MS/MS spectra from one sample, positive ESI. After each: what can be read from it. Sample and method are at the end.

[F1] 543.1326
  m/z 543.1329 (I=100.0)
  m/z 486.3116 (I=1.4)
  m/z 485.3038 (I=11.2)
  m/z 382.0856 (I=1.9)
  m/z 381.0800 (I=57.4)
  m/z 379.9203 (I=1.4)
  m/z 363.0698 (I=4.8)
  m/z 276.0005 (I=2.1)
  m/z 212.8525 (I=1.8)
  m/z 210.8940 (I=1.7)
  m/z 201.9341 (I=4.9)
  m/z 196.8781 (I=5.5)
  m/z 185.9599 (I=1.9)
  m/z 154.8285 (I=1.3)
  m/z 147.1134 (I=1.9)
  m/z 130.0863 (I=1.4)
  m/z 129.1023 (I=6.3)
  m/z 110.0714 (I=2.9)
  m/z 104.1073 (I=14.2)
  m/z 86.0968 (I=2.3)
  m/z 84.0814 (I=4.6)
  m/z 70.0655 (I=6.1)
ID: Losses from the precursor: C6H10O5 to 381.0800. Low-mass fragments fit 129.1023 C6H13N2O+, 104.1073 C5H14NO+, 84.0814 C5H10N+, 70.0655 C4H8N+. Possible markers: 104.1073 (choline). Formula: undetermined. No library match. Retention time: 15 s.

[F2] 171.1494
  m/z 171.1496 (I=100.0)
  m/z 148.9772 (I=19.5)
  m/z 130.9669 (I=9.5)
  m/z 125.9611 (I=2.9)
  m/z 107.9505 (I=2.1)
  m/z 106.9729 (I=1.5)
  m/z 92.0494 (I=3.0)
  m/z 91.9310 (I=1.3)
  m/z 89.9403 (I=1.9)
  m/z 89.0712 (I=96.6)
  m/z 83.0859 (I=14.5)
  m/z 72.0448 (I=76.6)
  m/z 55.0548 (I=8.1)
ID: Ion C9H19N2O+, likely [M+H]+ of C9H18N2O; structure open. Retention time: 3 s.
Assigned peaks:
- 55.0548 C4H7+ loss of C5H12N2O
- 72.0448 C3H6NO+ loss of C6H13N
- 83.0859 C6H11+ loss of C3H8N2O
- 89.0712 C3H9N2O+ loss of C6H10
- 171.1496 C9H19N2O+ precursor
Chance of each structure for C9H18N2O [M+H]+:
- 0.28 3-Cyclohexyl-1,1-dimethylurea, CN(C)C(=O)NC1CCCCC1
- 0.72 other

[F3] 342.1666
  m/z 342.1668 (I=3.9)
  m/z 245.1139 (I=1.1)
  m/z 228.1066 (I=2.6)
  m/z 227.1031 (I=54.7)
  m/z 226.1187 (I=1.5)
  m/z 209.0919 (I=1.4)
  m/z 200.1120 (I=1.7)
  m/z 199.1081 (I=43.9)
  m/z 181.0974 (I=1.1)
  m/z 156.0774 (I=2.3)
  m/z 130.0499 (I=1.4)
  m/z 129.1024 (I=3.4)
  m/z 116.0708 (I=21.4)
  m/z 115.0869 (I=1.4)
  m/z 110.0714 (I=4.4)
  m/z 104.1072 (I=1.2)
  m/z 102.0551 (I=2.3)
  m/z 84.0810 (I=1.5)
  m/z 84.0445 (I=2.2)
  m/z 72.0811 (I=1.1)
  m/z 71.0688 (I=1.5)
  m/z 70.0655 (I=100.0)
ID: [M+H]+ of C15H23N3O6; probably Pro-Glu-Pro, O=C(O)CCC(NC(=O)C1CCCN1)C(=O)N1CCCC1C(=O)O or a near isomer. Class: Polypeptides. Retention time: 21 s.
Assigned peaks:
- 70.0655 C4H8N+
- 110.0714 C5H8N3+
- 116.0708 C5H10NO2+
- 199.1081 C9H15N2O3+ loss of C6H9NO3
- 227.1031 C10H15N2O4+ loss of C5H9NO2
- 342.1668 C15H24N3O6+ precursor
Chance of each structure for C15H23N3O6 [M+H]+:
- 0.73 Pro-Glu-Pro, O=C(O)CCC(NC(=O)C1CCCN1)C(=O)N1CCCC1C(=O)O
- 0.27 other

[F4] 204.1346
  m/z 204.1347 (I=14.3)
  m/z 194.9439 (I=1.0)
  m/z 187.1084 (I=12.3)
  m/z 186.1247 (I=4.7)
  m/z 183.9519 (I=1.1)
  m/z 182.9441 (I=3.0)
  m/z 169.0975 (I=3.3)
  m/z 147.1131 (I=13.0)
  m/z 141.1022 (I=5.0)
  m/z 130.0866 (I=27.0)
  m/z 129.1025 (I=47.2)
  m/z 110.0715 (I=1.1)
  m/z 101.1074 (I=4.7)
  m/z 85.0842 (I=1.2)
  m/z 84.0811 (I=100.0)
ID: Tentatively GK dipeptide, NCCCCC(NC(=O)CN)C(=O)O or a related isomer (C8H17N3O3, [M+H]+). Class: Carboxylic acids and derivatives. Retention time: 12 s.
Assigned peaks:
- 84.0811 C5H10N+ loss of C3H8N2O3
- 101.1074 C5H13N2+ loss of C3H5NO3
- 129.1025 C6H13N2O+ loss of C2H5NO2
- 130.0866 C6H12NO2+ loss of C2H6N2O
- 141.1022 C7H13N2O+ loss of CH5NO2
- 147.1131 C6H15N2O2+ loss of C2H3NO
- 186.1247 C8H16N3O2+ loss of H2O
- 187.1084 C8H15N2O3+ loss of NH3
- 204.1347 C8H18N3O3+ precursor
Chance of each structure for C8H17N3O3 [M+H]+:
- 0.52 GK dipeptide, NCCCCC(NC(=O)CN)C(=O)O
- 0.10 lysylglycine, NCCCCC(N)C(=O)NCC(=O)O
- 0.38 other

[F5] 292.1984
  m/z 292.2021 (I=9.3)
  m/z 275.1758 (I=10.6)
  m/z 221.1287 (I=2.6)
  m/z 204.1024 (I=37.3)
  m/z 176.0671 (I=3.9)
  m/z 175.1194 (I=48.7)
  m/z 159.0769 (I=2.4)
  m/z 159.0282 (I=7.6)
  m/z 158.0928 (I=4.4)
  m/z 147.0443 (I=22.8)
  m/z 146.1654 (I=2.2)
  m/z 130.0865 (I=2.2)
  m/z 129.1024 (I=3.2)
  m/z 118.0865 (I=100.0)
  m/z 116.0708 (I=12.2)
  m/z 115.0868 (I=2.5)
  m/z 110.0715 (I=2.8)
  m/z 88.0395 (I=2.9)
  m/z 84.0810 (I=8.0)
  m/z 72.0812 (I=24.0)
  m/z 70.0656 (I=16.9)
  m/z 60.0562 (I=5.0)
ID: Low-mass fragments fit 118.0865 C5H12NO2+, 116.0708 C5H10NO2+, 84.0810 C5H10N+, 72.0812 C4H10N+, 70.0656 C4H8N+. Possible markers: 70.0656 (proline immonium). Formula: undetermined. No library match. Retention time: 16 s.

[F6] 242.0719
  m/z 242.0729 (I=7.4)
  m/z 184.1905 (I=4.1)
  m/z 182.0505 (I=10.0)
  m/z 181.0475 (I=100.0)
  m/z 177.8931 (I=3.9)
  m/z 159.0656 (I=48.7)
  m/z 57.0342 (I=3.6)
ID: Likely triacetin, CC(=O)OCC(COC(C)=O)OC(C)=O (C9H14O6, [M+Na]+). Class: Glycerolipids. The selected precursor is its M+1 isotope peak. Retention time: 3 s.

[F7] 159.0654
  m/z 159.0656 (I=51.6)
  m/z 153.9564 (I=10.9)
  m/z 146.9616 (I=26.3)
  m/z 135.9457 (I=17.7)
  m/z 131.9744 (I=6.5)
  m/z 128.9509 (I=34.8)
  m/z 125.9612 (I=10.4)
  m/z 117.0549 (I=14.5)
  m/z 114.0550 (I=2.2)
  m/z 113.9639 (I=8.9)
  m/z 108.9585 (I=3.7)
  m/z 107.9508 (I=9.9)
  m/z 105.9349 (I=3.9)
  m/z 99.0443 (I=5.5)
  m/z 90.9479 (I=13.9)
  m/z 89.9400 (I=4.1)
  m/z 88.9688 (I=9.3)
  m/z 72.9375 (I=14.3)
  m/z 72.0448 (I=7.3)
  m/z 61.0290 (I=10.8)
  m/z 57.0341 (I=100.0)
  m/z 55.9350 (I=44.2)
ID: Ion formula probably C7H11O4+. Possibly formed in the source. Retention time: 2 s.

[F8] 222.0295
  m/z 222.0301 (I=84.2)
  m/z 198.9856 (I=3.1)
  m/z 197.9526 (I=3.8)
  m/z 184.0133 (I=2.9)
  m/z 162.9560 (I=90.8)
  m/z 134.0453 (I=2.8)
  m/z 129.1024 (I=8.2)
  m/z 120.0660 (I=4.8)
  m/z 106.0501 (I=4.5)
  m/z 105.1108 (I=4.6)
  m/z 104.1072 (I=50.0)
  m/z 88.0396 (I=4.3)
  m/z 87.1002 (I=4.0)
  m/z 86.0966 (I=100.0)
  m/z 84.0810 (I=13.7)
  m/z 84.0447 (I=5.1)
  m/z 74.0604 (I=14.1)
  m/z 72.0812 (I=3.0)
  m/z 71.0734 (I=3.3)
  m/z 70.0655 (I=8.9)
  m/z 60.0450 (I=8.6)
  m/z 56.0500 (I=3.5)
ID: Likely Phosphocholine, C[N+](C)(C)CCOP(=O)([O-])O (C5H14NO4P, [M+K]+). Retention time: 16 s.
Assigned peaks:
- 60.0450 C2H6NO+ loss of C3H8KO3P
- 70.0655 C4H8N+ loss of CH6KO4P
- 74.0604 C3H8NO+ loss of C2H6KO3P
- 84.0447 C4H6NO+ loss of CH8KO3P
- 84.0810 C5H10N+ loss of H4KO4P
- 86.0966 C5H12N+ loss of H2KO4P
- 104.1072 C5H14NO+ choline
- 162.9560 C2H5KO4P+ loss of C3H9N
- 222.0301 C5H14KNO4P+ precursor
Chance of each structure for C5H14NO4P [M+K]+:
- 0.87 Phosphocholine, C[N+](C)(C)CCOP(=O)([O-])O
- 0.13 other

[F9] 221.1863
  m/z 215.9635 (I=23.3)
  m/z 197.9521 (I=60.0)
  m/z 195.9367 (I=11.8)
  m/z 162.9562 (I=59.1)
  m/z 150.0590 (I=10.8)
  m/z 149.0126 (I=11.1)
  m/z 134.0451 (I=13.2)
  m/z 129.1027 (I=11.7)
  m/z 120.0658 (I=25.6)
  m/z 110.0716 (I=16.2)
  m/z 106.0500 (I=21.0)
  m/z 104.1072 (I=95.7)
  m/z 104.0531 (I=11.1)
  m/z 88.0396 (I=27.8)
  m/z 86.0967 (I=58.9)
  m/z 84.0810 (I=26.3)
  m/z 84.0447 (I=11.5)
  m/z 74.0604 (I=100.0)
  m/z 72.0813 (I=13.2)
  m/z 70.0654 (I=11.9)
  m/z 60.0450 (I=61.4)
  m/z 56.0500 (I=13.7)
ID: Low-mass fragments fit 120.0658 C4H10NO3+, 106.0500 C3H8NO3+, 104.1072 C5H14NO+, 86.0967 C5H12N+, 74.0604 C3H8NO+, 72.0813 C4H10N+, 60.0450 C2H6NO+. Possible markers: 104.1072 (choline), 86.0967 (leucine or isoleucine immonium). Candidate ion formulas, none certain: C10H25N2O3+, score 0.22. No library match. Retention time: 18 s.

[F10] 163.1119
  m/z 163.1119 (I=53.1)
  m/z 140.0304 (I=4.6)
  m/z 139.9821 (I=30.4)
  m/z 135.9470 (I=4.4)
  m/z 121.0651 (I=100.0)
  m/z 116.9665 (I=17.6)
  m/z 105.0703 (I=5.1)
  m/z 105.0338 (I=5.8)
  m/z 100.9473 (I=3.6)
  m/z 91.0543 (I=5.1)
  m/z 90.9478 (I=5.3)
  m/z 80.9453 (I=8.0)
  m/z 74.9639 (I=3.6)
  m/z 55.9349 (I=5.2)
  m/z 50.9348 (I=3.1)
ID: Ion C11H15O+, likely [M+H]+ of C11H14O; structure open. Retention time: 4 s.
Assigned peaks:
- 91.0543 C7H7+ loss of C4H8O
- 105.0338 C7H5O+ loss of C4H10
- 105.0703 C8H9+ loss of C3H6O
- 121.0651 C8H9O+ loss of C3H6
- 163.1119 C11H15O+ precursor
Chance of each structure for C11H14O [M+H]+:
- 0.44 4'-Isopropylacetophenone, CC(=O)c1ccc(C(C)C)cc1
- 0.56 other

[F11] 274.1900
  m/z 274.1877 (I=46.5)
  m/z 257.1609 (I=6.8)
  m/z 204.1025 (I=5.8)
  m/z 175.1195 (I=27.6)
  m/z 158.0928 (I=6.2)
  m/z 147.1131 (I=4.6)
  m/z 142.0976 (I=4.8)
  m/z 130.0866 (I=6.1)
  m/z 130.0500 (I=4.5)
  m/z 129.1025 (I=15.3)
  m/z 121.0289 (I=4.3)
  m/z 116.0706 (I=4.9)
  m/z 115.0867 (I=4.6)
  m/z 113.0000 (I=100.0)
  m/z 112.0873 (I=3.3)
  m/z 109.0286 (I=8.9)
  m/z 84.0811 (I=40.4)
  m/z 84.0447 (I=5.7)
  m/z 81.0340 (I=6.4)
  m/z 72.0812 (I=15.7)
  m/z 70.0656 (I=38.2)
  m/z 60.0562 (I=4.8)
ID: Ion C11H24N5O3+, likely [M+H]+ of C11H23N5O3; structure open. Retention time: 17 s.
Assigned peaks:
- 70.0656 C4H8N+
- 72.0812 C4H10N+
- 81.0340 C5H5O+ loss of C6H19N5O2
- 84.0447 C4H6NO+ loss of C7H18N4O2
- 84.0811 C5H10N+ loss of C6H14N4O3
- 109.0286 C6H5O2+ loss of C5H19N5O
- 115.0867 C5H11N2O+ loss of C6H13N3O2
- 116.0706 C5H10NO2+ loss of C6H14N4O
- 121.0289 C7H5O2+ loss of C4H19N5O
- 129.1025 C6H13N2O+ loss of C5H11N3O2
- 130.0500 C5H8NO3+ loss of C6H16N4
- 130.0866 C6H12NO2+ loss of C5H12N4O
- 142.0976 C6H12N3O+ loss of C5H12N2O2
- 147.1131 C6H15N2O2+ loss of C5H9N3O
- 158.0928 C6H12N3O2+ loss of C5H12N2O
- 175.1195 C6H15N4O2+ loss of C5H9NO
- 257.1609 C11H21N4O3+ loss of NH3
- 274.1877 C11H24N5O3+ precursor

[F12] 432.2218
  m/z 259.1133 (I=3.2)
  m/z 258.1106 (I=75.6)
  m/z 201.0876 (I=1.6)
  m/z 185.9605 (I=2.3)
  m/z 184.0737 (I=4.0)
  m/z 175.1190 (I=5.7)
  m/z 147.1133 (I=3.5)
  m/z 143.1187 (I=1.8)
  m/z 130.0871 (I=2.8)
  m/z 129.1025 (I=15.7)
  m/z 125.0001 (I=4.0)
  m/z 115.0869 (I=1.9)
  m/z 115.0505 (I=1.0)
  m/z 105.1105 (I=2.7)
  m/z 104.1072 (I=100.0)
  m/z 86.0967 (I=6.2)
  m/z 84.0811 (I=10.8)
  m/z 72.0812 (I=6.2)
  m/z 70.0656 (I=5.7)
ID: Low-mass fragments fit 129.1025 C6H13N2O+, 104.1072 C5H14NO+, 86.0967 C5H12N+, 84.0811 C5H10N+, 72.0812 C4H10N+, 70.0656 C4H8N+. Possible markers: 104.1072 (choline). Formula: undetermined. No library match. Retention time: 17 s.

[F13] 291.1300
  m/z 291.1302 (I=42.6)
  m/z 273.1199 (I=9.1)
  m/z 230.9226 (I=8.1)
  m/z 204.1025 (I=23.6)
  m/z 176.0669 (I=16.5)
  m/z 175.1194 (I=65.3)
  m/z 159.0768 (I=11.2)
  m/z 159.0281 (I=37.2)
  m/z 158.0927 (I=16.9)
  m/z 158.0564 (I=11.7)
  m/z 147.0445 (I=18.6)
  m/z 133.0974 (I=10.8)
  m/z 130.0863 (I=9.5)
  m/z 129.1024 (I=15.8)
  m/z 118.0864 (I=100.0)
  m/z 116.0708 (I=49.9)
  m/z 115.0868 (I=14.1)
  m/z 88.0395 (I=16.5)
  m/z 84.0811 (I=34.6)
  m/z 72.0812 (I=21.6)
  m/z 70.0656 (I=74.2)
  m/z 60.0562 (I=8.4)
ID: Tentatively Argininosuccinic acid, N=C(NCCCC(N)C(=O)O)NC(CC(=O)O)C(=O)O (C10H18N4O6, [M+H]+). Retention time: 14 s.
Assigned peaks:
- 70.0656 C4H8N+
- 72.0812 C4H10N+
- 84.0811 C5H10N+
- 88.0395 C3H6NO2+
- 115.0868 C5H11N2O+ loss of C5H8N2O5
- 116.0708 C5H10NO2+ loss of C5H9N3O4
- 118.0864 C5H12NO2+ loss of C5H7N3O4
- 129.1024 C6H13N2O+ loss of C4H6N2O5
- 130.0863 C6H12NO2+ loss of C4H7N3O4
- 133.0974 C5H13N2O2+ loss of C5H6N2O4
- 158.0564 C5H8N3O3+ loss of C5H11NO3
- 158.0927 C6H12N3O2+ loss of C4H7NO4
- 159.0768 C6H11N2O3+ loss of C4H8N2O3
- 175.1194 C6H15N4O2+ loss of C4H4O4
- 176.0669 C5H10N3O4+ loss of C5H9NO2
- 273.1199 C10H17N4O5+ loss of H2O
- 291.1302 C10H19N4O6+ precursor
Chance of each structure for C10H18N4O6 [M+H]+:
- 0.54 Argininosuccinic acid, N=C(NCCCC(N)C(=O)O)NC(CC(=O)O)C(=O)O
- 0.03 N=C(N)N(CCCC(N)C(=O)O)C(CC(=O)O)C(=O)O
- 0.43 other

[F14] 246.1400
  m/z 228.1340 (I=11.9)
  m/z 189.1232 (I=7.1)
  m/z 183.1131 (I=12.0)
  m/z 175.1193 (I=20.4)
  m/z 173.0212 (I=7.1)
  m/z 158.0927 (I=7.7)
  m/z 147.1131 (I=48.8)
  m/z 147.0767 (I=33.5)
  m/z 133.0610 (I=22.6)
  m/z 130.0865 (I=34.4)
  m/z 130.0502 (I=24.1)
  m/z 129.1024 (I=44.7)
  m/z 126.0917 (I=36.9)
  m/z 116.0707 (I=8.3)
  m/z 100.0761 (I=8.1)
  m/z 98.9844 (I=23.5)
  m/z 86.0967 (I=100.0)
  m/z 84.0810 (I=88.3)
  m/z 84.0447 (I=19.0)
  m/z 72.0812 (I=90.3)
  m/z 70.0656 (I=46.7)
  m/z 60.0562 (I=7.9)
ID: Low-mass fragments fit 129.1024 C6H13N2O+. Formula: undetermined. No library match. Retention time: 20 s.

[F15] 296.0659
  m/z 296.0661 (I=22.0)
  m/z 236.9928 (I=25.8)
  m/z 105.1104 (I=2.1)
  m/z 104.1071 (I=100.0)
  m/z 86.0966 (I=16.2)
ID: Likely Glycero-3-phosphocholine, C[N+](C)(C)CCOP(=O)([O-])OCC(O)CO (C8H20NO6P, [M+K]+). Retention time: 15 s.
Assigned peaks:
- 86.0966 C5H12N+
- 104.1071 C5H14NO+ choline
- 236.9928 C5H11KO6P+ loss of C3H9N
- 296.0661 C8H20KNO6P+ precursor
Chance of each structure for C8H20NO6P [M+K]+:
- 0.87 Glycero-3-phosphocholine, C[N+](C)(C)CCOP(=O)([O-])OCC(O)CO
- 0.13 other

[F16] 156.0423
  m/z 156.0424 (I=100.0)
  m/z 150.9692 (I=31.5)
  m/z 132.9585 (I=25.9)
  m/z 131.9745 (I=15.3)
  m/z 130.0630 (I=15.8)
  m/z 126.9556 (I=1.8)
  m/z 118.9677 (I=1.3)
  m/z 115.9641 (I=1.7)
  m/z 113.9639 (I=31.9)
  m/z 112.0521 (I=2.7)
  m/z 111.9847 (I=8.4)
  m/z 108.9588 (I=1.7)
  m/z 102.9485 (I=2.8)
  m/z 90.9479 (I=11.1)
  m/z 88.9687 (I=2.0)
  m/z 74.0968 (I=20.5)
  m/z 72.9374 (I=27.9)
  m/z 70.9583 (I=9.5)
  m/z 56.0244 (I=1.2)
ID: Likely inorganic or metal-containing ion. A better scan would help confirm this. Retention time: 4 s.

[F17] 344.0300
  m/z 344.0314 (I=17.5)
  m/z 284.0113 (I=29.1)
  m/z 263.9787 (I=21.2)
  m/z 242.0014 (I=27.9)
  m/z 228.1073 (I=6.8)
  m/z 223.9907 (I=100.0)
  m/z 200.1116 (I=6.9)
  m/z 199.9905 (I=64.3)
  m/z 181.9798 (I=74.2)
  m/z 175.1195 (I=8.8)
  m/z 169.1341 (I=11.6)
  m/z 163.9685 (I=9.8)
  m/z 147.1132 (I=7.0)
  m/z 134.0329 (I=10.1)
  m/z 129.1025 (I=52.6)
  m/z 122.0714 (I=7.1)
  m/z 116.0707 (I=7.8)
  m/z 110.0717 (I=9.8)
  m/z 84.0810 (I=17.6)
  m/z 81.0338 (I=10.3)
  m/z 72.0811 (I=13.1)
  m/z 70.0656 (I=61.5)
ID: Low-mass fragments fit 129.1025 C6H13N2O+, 122.0714 C6H8N3+, 116.0707 C5H10NO2+, 110.0717 C5H8N3+, 84.0810 C5H10N+, 81.0338 C5H5O+, 72.0811 C4H10N+, 70.0656 C4H8N+. Possible markers: 84.0810 (lysine or pipecolate immonium), 70.0656 (proline immonium). Formula: undetermined. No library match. Retention time: 18 s.

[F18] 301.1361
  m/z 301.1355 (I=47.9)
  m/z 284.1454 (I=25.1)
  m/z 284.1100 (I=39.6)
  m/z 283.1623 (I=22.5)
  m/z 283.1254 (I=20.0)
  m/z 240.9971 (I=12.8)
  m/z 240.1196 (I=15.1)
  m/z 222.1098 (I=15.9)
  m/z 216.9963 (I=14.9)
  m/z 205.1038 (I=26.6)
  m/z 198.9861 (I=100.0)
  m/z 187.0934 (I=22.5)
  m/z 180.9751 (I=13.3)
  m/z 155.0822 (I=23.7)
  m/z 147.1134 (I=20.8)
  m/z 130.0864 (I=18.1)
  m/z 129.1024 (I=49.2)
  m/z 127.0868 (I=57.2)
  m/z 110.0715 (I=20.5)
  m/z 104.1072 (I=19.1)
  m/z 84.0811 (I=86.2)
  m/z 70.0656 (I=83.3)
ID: Ion C11H22N2NaO6+, likely [M+Na]+ of C11H22N2O6; structure open. Another ion of the same compound would help confirm this. Retention time: 13 s.
Assigned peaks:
- 70.0656 C4H8N+
- 84.0811 C5H10N+
- 104.1072 C5H14NO+ loss of C6H8NNaO5
- 127.0868 C6H11N2O+ loss of C5H11NaO5
- 129.1024 C6H13N2O+ loss of C5H9NaO5
- 130.0864 C6H12NO2+ loss of C5H10NNaO4
- 147.1134 C6H15N2O2+ loss of C5H7NaO4
- 155.0822 C7H11N2O2+ loss of C4H11NaO4
- 222.1098 C10H17NNaO3+ loss of CH5NO3
- 284.1100 C11H19NNaO6+ loss of NH3
- 301.1355 C11H22N2NaO6+ precursor

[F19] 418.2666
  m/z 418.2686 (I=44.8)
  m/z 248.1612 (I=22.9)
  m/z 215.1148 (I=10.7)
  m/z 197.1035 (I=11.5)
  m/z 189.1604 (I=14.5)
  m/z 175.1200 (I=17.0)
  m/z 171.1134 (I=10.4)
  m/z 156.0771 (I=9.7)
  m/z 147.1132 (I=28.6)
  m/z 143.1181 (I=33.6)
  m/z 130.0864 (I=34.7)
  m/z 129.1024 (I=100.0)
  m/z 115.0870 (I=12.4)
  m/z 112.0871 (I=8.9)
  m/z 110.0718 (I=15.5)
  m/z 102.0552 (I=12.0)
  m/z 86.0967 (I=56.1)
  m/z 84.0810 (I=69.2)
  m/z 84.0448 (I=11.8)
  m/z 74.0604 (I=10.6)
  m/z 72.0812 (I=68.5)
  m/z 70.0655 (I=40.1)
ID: Ion formula probably C18H36N5O6+. Retention time: 20 s.
Assigned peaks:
- 70.0655 C4H8N+
- 72.0812 C4H10N+
- 74.0604 C3H8NO+
- 84.0448 C4H6NO+
- 84.0810 C5H10N+
- 86.0967 C5H12N+
- 102.0552 C4H8NO2+
- 110.0718 C5H8N3+
- 112.0871 C5H10N3+
- 115.0870 C5H11N2O+
- 129.1024 C6H13N2O+
- 130.0864 C6H12NO2+
- 143.1181 C7H15N2O+
- 147.1132 C6H15N2O2+
- 156.0771 C6H10N3O2+
- 171.1134 C8H15N2O2+
- 175.1200 C6H15N4O2+
- 189.1604 C9H21N2O2+
- 197.1035 C8H13N4O2+
- 215.1148 C8H15N4O3+
- 248.1612 C10H22N3O4+ loss of C8H14N2O2
- 418.2686 C18H36N5O6+ precursor

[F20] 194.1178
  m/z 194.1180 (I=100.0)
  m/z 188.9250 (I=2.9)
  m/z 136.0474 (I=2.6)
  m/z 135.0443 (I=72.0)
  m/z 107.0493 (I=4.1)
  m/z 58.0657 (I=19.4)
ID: Tentatively (4-carboxyphenyl)methyl-trimethylazanium, C[N+](C)(C)Cc1ccc(C(=O)O)cc1 (C11H16NO2, [M]+). Retention time: 3 s.
Assigned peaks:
- 58.0657 C3H8N+ loss of C8H8O2
- 107.0493 C7H7O+ loss of C4H9NO
- 135.0443 C8H7O2+ loss of C3H9N
- 194.1180 C11H16NO2+ precursor
Chance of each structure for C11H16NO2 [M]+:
- 0.58 (4-carboxyphenyl)methyl-trimethylazanium, C[N+](C)(C)Cc1ccc(C(=O)O)cc1
- 0.06 (3-carboxyphenyl)methyl-trimethylazanium, C[N+](C)(C)Cc1cccc(C(=O)O)c1
- 0.36 other

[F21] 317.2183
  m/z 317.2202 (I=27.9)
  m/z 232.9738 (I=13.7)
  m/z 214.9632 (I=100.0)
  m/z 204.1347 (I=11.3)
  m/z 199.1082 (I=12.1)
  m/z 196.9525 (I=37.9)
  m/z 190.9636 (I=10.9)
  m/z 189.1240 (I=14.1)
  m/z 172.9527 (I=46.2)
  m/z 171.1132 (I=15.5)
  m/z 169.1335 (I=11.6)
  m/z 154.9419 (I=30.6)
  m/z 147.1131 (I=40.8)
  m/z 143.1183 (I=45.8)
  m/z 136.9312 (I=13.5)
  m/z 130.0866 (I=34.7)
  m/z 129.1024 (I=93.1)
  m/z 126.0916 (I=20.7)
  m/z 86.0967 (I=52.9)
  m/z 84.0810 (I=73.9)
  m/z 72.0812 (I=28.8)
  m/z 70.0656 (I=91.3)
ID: Ion formula C14H29N4O4+; adduct and structure open. Class: Polypeptides. Retention time: 19 s.
Assigned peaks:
- 70.0656 C4H8N+
- 72.0812 C4H10N+
- 84.0810 C5H10N+
- 86.0967 C5H12N+
- 126.0916 C7H12NO+ loss of C7H17N3O3
- 129.1024 C6H13N2O+ loss of C8H16N2O3
- 130.0866 C6H12NO2+ loss of C8H17N3O2
- 143.1183 C7H15N2O+ loss of C7H14N2O3
- 147.1131 C6H15N2O2+ loss of C8H14N2O2
- 169.1335 C9H17N2O+ loss of C5H12N2O3
- 171.1132 C8H15N2O2+ loss of C6H14N2O2
- 189.1240 C8H17N2O3+ loss of C6H12N2O
- 199.1082 C9H15N2O3+ loss of C5H14N2O
- 204.1347 C8H18N3O3+ loss of C6H11NO
- 317.2202 C14H29N4O4+ precursor

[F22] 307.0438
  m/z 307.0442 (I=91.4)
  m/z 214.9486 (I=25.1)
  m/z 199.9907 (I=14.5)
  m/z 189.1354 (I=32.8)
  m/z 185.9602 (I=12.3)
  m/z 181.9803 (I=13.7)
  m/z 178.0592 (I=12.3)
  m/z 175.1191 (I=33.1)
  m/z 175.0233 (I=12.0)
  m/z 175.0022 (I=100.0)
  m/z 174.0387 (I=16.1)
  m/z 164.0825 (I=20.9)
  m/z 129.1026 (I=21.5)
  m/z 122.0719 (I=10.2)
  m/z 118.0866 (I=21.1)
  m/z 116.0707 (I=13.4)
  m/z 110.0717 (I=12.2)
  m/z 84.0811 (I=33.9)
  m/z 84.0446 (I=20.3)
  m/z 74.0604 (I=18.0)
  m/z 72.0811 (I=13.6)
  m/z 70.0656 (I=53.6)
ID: Tentatively Inosine, O=c1nc[nH]c2c1ncn2C1OC(CO)C(O)C1O (C10H12N4O5, [M+K]+). Retention time: 17 s.
Assigned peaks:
- 70.0656 C4H8N+
- 72.0811 C4H10N+
- 74.0604 C3H8NO+
- 84.0446 C4H6NO+
- 84.0811 C5H10N+
- 110.0717 C5H8N3+ loss of C5H4KNO5
- 116.0707 C5H10NO2+ loss of C5H2KN3O3
- 122.0719 C6H8N3+ loss of C4H4KNO5
- 164.0825 C8H10N3O+ loss of C2H2KNO4
- 174.0387 C4H6N4O4+•
- 175.0022 C5H4KN4O+ loss of C5H8O4
- 307.0442 C10H12KN4O5+ precursor

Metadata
Sample origin: Mus musculus
MS platform: Q Exactive
Study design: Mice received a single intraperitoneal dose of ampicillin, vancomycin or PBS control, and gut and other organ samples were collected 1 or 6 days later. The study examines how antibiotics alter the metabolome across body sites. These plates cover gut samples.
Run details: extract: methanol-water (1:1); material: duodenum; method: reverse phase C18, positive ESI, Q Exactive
Title: ABX 3D Mouse Plates 1-16
MassIVE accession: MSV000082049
